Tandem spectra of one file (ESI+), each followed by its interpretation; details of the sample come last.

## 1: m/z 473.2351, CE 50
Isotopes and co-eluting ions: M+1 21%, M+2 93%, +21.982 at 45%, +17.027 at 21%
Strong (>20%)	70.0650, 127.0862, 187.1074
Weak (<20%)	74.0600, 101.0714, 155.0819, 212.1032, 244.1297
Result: Likely formula C19H32N6O8 ([M+H]+, ion C19H33N6O8+). Likely class: Polypeptides. Retention time: 547 s.
Peak formulas, by exact mass: 70.0650 C4H8N+; 74.0600 C3H8NO+; 101.0714 C4H9N2O+; 127.0862 C6H11N2O+; 155.0819 C7H11N2O2+; 187.1074 C8H15N2O3+; 212.1032 C9H14N3O3+; 244.1297 C10H18N3O4+

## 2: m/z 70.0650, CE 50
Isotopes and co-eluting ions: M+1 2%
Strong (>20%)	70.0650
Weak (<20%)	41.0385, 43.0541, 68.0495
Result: Composition C4H8N+; not identified further. Retention time: 552 s.
Peak formulas, by exact mass: 41.0385 C3H5+ (CH3N lost); 43.0541 C3H7+ (HCN lost); 70.0650 C4H8N+ (precursor)

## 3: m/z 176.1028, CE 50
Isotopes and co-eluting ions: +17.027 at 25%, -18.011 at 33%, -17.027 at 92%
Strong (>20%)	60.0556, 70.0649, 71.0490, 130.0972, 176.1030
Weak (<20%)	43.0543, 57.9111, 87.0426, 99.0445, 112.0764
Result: [M+H]+ of C6H13N3O3; best candidate, uncertain: 5-Guanidino-2-hydroxypentanoic acid, N=C(N)NCCCC(O)C(=O)O. Retention time: 550 s.
Ranked candidates for C6H13N3O3 [M+H]+: 5-Guanidino-2-hydroxypentanoic acid, N=C(N)NCCCC(O)C(=O)O: 0.61; none of these: 0.39
Peak formulas, by exact mass: 43.0543 C3H7+ (C3H7N3O3 lost); 70.0649 C4H8N+ (C2H6N2O3 lost); 71.0490 C4H7O+ (C2H7N3O2 lost); 99.0445 C5H7O2+ (CH7N3O lost); 130.0972 C5H12N3O+ (CH2O2 lost); 176.1030 C6H14N3O3+ (precursor)

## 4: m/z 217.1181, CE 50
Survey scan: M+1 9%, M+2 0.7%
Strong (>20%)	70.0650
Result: Likely formula C9H16N2O4 ([M+H]+, ion C9H17N2O4+). Likely class: Carboxylic acids and derivatives. This scan alone may not settle the call. Retention time: 550 s.
Ranked candidates for C9H16N2O4 [M+H]+: prolylthreonine, CC(O)C(NC(=O)C1CCCN1)C(=O)O: 0.40; none of these: 0.60
Peak formulas, by exact mass: 70.0650 C4H8N+ (C5H9NO4 lost)

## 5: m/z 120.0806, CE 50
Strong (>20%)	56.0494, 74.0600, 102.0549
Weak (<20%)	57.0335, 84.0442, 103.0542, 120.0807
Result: Composition C8H10N+; not identified further. May be an in-source fragment. Some main peaks are unassigned, so the spectrum may be mixed. The spectrum may be mixed. Retention time: 549 s.

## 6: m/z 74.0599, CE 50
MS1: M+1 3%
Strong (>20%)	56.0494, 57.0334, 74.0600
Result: Likely formula C3H7NO ([M+H]+, ion C3H8NO+). Retention time: 552 s.
Ranked candidates for C3H7NO [M+H]+: Aminoacetone, CC(=O)CN: 0.23; none of these: 0.77
Peak formulas, by exact mass: 56.0494 C3H6N+ (H2O lost); 57.0334 C3H5O+ (NH3 lost); 74.0600 C3H8NO+ (precursor)

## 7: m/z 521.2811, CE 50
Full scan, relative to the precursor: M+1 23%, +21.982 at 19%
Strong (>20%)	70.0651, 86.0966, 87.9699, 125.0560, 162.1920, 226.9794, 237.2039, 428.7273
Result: [2M+H]+ of C11H20N2O5; probably Leu-Glu, CC(C)CC(N)C(=O)NC(CCC(=O)O)C(=O)O or a near isomer. Likely class: Carboxylic acids and derivatives. Another ion of the same compound would help confirm this. Retention time: 552 s.
Peak formulas, by exact mass: 70.0651 C4H8N+; 86.0966 C5H12N+; 125.0560 C2H9N2O4+

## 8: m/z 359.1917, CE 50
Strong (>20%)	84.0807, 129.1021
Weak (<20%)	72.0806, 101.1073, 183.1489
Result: Likely formula C15H26N4O6 ([M+H]+, ion C15H27N4O6+). The spectrum may be mixed. Retention time: 547 s.
Peak formulas, by exact mass: 72.0806 C4H10N+; 84.0807 C5H10N+; 101.1073 C5H13N2+; 129.1021 C6H13N2O+; 183.1489 C10H19N2O+ (C5H8N2O5 lost)

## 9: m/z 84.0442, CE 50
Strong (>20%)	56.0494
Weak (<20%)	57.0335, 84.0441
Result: Likely formula C4H5NO ([M+H]+, ion C4H6NO+). Retention time: 547 s.
Peak formulas, by exact mass: 56.0494 C3H6N+ (CO lost); 57.0335 C3H5O+ (HCN lost); 84.0441 C4H6NO+ (precursor)

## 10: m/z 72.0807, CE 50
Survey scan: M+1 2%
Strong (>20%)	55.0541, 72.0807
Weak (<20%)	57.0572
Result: Composition C4H10N+; not identified further. May be an in-source fragment. Retention time: 552 s.
Peak formulas, by exact mass: 55.0541 C4H7+ (NH3 lost); 72.0807 C4H10N+ (precursor)

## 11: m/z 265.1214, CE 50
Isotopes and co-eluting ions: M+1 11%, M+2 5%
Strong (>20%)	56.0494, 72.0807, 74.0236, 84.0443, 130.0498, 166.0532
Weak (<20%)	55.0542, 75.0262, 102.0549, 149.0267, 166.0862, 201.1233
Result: Tentatively CC(C)C(N)C(=O)NC(CC[S+](C)[O-])C(=O)O or a related isomer (C10H20N2O4S, [M+H]+). Retention time: 551 s.
Ranked candidates for C10H20N2O4S [M+H]+: CC(C)C(N)C(=O)NC(CC[S+](C)[O-])C(=O)O: 0.65; none of these: 0.35
Peak formulas, by exact mass: 55.0542 C4H7+; 56.0494 C3H6N+; 72.0807 C4H10N+ (C6H11NO4S lost); 74.0236 C2H4NO2+ (C8H17NO2S lost); 84.0443 C4H6NO+ (C6H15NO3S lost); 102.0549 C4H8NO2+ (C6H13NO2S lost); 130.0498 C5H8NO3+ (C5H13NOS lost); 149.0267 C5H9O3S+ (C5H12N2O lost); 166.0532 C5H12NO3S+ (C5H9NO lost); 166.0862 C9H12NO2+ (CH9NO2S lost); 201.1233 C9H17N2O3+ (CH4OS lost)

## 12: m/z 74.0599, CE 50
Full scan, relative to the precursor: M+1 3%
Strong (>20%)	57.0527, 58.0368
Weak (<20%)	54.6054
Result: Composition C3H8NO+; not identified further. May be an in-source fragment. Some main peaks are unassigned, so the spectrum may be mixed. Retention time: 546 s.

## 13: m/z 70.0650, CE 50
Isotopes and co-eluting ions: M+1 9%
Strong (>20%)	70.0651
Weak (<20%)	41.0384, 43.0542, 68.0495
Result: Composition C4H8N+; not identified further. Retention time: 547 s.
Peak formulas, by exact mass: 41.0384 C3H5+ (CH3N lost); 43.0542 C3H7+ (HCN lost); 70.0651 C4H8N+ (precursor)

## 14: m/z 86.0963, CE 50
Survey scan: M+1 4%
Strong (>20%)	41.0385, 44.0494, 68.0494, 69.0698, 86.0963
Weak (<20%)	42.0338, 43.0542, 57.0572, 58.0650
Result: Likely formula C5H11N ([M+H]+, ion C5H12N+). Retention time: 553 s.
Ranked candidates for C5H11N [M+H]+: pentan-2-imine, CCCC(C)=N: 0.07; 2-methylbutan-1-imine, CCC(C)C=N: 0.03; none of these: 0.90
Peak formulas, by exact mass: 41.0385 C3H5+ (C2H7N lost); 42.0338 C2H4N+ (C3H8 lost); 43.0542 C3H7+ (C2H5N lost); 44.0494 C2H6N+ (C3H6 lost); 58.0650 C3H8N+ (C2H4 lost); 69.0698 C5H9+ (NH3 lost); 86.0963 C5H12N+ (precursor)

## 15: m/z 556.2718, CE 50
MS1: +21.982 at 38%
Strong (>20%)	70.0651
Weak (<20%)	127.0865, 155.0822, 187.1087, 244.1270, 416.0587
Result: Best ion formula, uncertain: C23H38N7O9+. Retention time: 548 s.
Peak formulas, by exact mass: 70.0651 C4H8N+; 127.0865 C6H11N2O+; 155.0822 C7H11N2O2+

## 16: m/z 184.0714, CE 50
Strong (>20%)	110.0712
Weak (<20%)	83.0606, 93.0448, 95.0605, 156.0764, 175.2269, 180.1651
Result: [M+H]+ of C7H9N3O3; best candidate, uncertain: 2-formamido-3-(1H-imidazol-5-yl)propanoic acid, O=CNC(Cc1cnc[nH]1)C(=O)O. Retention time: 549 s.
Ranked candidates for C7H9N3O3 [M+H]+: 2-formamido-3-(1H-imidazol-5-yl)propanoic acid, O=CNC(Cc1cnc[nH]1)C(=O)O: 0.64; none of these: 0.36
Peak formulas, by exact mass: 83.0606 C4H7N2+ (C3H3NO3 lost); 93.0448 C5H5N2+ (C2H5NO3 lost); 95.0605 C5H7N2+ (C2H3NO3 lost); 110.0712 C5H8N3+ (C2H2O3 lost); 156.0764 C6H10N3O2+ (CO lost)

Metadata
Sample origin: Escherichia coli
Acquired on: Thermo Orbitrap Exploris 240
Sample: strain: clinical isolate; dose: 4x MIC; time: 4 h; material: culture supernatant
Title: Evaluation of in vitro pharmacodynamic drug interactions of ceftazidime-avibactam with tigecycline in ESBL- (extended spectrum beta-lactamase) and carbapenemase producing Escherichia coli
